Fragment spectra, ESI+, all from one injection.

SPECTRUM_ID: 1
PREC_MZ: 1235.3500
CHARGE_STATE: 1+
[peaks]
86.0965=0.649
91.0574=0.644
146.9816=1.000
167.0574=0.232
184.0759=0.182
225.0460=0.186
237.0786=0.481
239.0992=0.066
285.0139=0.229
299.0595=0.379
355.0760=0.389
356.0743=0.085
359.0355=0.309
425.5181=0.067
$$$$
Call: Low-mass fragments fit 86.0965 C5H12N+. No formula scored well. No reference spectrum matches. Eluted at 412 s.

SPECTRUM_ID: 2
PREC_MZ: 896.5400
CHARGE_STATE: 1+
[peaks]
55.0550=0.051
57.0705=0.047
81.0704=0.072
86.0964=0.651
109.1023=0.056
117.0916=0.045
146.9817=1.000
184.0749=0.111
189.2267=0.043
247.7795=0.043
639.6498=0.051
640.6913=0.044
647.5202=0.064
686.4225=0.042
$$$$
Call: Low-mass fragments fit 86.0964 C5H12N+, 81.0704 C6H9+, 55.0550 C4H7+. No formula scored well. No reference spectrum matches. Eluted at 413 s.

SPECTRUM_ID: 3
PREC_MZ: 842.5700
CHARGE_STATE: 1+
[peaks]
55.0549=0.025
57.0706=0.076 C4H9+
69.0707=0.086 C5H9+
71.0736=0.032
71.0860=0.034
81.0703=0.031
83.0863=0.081 C6H11+
86.0964=0.562 C5H12N+
87.1004=0.030
97.1019=0.033
125.0010=0.026
146.9817=0.632 C2H5NaO4P+
184.0732=1.000
185.0780=0.027
$$$$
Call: Tentative composition C47H82NNaO8P+. Eluted at 410 s.

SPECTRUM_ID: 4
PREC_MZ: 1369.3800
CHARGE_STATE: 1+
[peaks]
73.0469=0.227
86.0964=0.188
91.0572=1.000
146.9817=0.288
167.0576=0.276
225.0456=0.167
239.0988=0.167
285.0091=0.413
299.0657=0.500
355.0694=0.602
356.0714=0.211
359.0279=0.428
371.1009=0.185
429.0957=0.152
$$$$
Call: Likely siloxane background ion. Eluted at 411 s.

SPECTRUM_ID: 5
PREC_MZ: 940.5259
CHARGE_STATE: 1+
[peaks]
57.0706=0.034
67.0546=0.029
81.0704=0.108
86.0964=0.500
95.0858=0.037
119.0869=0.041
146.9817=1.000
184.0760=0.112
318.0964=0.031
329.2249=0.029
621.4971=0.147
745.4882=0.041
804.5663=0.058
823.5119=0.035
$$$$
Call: Low-mass fragments fit 86.0964 C5H12N+, 81.0704 C6H9+. No formula scored well. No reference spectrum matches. Eluted at 412 s.

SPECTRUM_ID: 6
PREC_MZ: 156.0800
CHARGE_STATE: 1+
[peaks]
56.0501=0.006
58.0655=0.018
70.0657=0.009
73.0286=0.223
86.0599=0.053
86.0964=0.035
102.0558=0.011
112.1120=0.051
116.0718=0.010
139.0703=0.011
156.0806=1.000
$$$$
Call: No formula scored well. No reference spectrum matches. Eluted at 412 s.

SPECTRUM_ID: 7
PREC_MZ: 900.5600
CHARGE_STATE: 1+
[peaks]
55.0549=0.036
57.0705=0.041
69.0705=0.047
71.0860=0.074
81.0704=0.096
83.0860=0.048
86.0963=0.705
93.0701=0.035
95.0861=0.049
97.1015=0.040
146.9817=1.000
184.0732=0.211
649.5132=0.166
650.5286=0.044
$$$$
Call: Low-mass fragments fit 86.0963 C5H12N+, 81.0704 C6H9+, 71.0860 C5H11+. No formula scored well. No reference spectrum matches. Eluted at 411 s.

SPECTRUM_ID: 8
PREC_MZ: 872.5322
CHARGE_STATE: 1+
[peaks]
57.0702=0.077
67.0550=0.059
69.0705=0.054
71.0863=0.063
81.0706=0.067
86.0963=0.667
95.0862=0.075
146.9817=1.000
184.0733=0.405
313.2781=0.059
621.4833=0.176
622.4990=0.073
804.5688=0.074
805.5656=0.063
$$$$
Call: Low-mass fragments fit 95.0862 C7H11+, 86.0963 C5H12N+, 81.0706 C6H9+, 71.0863 C5H11+, 69.0705 C5H9+, 67.0550 C5H7+, 57.0702 C4H9+. No formula scored well. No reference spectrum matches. Eluted at 412 s.

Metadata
Species: Homo sapiens
MS platform: Q Exactive
Preparation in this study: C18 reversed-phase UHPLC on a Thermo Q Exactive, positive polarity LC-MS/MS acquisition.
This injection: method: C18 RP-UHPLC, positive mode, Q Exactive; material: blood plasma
Dataset: ONR HumanStudy
Accession: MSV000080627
